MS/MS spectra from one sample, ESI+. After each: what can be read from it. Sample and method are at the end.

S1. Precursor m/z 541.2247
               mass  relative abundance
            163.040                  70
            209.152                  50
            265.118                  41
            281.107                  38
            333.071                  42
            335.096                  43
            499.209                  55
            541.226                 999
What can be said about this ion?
Ion formula C24H38NaO12+; adduct and structure open. This scan alone may not settle the call. Elutes at 200 s.

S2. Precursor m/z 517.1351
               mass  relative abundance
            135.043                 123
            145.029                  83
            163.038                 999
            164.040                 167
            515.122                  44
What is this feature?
No formula scored well. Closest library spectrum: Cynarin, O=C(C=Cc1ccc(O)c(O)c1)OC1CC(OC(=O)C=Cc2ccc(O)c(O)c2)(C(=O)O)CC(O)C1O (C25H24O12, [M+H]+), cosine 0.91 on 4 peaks; too weak to name it. Elutes at 210 s.

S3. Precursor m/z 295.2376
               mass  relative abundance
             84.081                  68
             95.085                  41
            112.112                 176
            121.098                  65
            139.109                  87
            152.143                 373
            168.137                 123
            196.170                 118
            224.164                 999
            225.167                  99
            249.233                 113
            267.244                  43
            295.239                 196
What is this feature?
Tentative formulas, best first: C17H31N2O2+ (48% of fragment height). Top candidate: [M+H]+ of C17H30N2O2. Under C17H31N2O2+: assigned ions: 224.164 C13H22NO2+, 168.137 C10H18NO+, 152.143 C10H18N+, 112.112 C7H14N+, 95.085 C7H11+, 84.081 C5H10N+. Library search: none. Elutes at 212 s.

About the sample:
Source given for the study: food fermentation metagenome
Acquired on: maXis
Sample: method: C18 RP-UHPLC, positive mode, maXis Impact; extract: ethanol
Project: GFOP - Food - Plate6 chocolate tea egg
